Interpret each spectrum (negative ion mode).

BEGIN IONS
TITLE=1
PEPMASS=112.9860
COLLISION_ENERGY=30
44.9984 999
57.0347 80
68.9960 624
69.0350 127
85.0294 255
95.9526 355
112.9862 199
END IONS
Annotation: Ion formula C2F3O2-; adduct and structure open. Much of the strong signal is not assigned to this ion. RT 2.4 min.

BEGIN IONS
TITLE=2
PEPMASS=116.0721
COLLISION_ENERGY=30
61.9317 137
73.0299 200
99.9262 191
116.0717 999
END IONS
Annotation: C5H10NO2-; most likely C5H11NO2 as [M-H]-. No structure assigned. RT 2.4 min.

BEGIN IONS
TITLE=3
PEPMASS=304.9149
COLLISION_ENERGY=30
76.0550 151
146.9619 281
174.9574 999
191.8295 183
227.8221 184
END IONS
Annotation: Reads as inorganic or metal-containing ion. RT 2.4 min.

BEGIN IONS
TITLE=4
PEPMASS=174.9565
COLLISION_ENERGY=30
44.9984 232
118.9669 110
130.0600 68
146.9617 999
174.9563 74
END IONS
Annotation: Reads as inorganic or metal-containing ion. A better scan would help confirm this. RT 2.4 min.

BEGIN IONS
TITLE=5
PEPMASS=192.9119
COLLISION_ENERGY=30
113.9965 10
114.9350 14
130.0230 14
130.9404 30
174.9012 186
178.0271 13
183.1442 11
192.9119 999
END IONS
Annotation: Reads as inorganic or metal-containing ion. RT 2.4 min.

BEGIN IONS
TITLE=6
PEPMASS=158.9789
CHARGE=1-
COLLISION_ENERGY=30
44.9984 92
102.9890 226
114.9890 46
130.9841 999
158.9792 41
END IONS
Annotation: Reads as magnesium adduct ion (MgC3H3O6-). RT 2.4 min.

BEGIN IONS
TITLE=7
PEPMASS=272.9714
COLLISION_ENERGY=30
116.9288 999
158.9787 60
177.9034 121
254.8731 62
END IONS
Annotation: Reads as inorganic or metal-containing ion. The spectrum may be mixed. RT 2.4 min.

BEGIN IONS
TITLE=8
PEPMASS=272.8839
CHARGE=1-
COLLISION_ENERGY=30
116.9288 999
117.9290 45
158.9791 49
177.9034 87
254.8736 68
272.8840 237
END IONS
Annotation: Reads as inorganic or metal-containing ion. RT 2.4 min.

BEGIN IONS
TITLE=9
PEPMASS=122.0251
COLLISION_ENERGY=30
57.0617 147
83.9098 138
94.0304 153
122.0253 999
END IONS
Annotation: C6H4NO2-; most likely C6H5NO2 as [M-H]-. No structure assigned. RT 2.4 min.

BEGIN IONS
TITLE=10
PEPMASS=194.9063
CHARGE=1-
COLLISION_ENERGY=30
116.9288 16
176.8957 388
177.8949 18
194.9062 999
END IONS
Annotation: Reads as inorganic or metal-containing ion. RT 2.5 min.

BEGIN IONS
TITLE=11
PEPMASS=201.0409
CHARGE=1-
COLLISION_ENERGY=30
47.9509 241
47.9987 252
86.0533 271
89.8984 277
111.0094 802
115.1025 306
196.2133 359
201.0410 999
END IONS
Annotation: Ion formula probably C8H9O6-. RT 2.5 min.

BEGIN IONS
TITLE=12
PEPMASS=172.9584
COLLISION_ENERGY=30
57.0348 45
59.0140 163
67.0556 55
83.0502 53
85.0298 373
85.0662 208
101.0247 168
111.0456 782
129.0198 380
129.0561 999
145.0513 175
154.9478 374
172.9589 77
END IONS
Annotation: Precursor loses H2O to 154.9478. No formula scored well. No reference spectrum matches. The spectrum may be mixed. RT 2.5 min.

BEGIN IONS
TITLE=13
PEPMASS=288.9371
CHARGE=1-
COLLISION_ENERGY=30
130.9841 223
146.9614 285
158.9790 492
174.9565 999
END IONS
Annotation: Reads as inorganic or metal-containing ion. RT 2.5 min.

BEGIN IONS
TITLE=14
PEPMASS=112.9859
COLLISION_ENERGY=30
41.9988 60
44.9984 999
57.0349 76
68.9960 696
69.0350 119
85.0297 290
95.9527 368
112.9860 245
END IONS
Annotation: Ion formula C2F3O2-; adduct and structure open. Much of the strong signal is not assigned to this ion. RT 2.5 min.

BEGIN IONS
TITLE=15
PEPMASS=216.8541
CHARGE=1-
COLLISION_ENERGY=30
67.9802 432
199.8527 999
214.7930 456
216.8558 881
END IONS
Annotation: Reads as inorganic or metal-containing ion. A better scan would help confirm this. RT 2.5 min.

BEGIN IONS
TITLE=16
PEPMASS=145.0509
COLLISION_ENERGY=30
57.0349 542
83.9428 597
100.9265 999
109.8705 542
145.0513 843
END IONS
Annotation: Ion formula C6H9O4-; adduct and structure open. Much of the strong signal is not assigned to this ion. RT 2.5 min.

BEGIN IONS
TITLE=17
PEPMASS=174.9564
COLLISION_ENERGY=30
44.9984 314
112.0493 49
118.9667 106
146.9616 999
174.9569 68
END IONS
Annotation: Reads as inorganic or metal-containing ion. A better scan would help confirm this. RT 2.5 min.

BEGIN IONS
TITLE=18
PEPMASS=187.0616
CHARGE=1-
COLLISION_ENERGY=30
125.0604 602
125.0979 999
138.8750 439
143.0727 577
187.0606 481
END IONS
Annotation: Ion formula probably C8H11O5-. A better scan would help confirm this. RT 2.5 min.

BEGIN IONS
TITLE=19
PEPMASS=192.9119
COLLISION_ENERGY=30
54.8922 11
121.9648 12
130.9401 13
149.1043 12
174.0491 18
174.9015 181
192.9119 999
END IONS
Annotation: Reads as inorganic or metal-containing ion. RT 2.5 min.

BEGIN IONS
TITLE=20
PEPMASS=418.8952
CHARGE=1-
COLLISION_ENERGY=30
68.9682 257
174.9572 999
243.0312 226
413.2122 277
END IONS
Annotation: Reads as inorganic or metal-containing ion. RT 2.5 min.

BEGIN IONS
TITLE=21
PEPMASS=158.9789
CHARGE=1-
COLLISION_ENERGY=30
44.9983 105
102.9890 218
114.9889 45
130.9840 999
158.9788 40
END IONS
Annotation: Reads as magnesium adduct ion (MgC3H3O6-). RT 2.5 min.

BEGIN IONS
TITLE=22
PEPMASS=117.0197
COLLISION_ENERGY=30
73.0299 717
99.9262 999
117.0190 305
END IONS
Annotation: [M-H]- of C4H6O4, probably Succinic acid, O=C(O)CCC(=O)O. The spectrum may be mixed. RT 2.5 min.

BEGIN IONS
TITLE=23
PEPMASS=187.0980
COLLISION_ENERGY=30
49.9870 585
118.8623 544
125.0612 626 C7H9O2- (C2H6O2 lost)
125.0978 999 C8H13O- (CH2O3 lost)
143.0722 924 C7H11O3- (C2H4O lost)
182.1733 650
END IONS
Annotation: C9H15O4-; most likely C9H16O4 as [M-H]-. No structure assigned. The spectrum may be mixed. RT 2.5 min.

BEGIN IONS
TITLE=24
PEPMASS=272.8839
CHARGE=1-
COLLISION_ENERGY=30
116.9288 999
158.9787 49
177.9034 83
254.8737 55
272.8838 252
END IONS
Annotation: Reads as inorganic or metal-containing ion. RT 2.5 min.

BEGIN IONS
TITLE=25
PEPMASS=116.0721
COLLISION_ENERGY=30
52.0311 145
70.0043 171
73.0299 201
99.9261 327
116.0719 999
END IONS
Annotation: C5H10NO2-; most likely C5H11NO2 as [M-H]-. No structure assigned. RT 2.5 min.

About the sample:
Mass spectrometer: Thermo Orbitrap Exploris 120
Preparation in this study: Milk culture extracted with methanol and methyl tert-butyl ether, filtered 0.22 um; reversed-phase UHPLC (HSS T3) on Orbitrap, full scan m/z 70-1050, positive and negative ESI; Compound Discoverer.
Group: thermophile
Treatment: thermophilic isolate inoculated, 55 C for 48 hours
Method: negative ion mode
Strain: isolate GR1
Material: sterilized milk culture
Title: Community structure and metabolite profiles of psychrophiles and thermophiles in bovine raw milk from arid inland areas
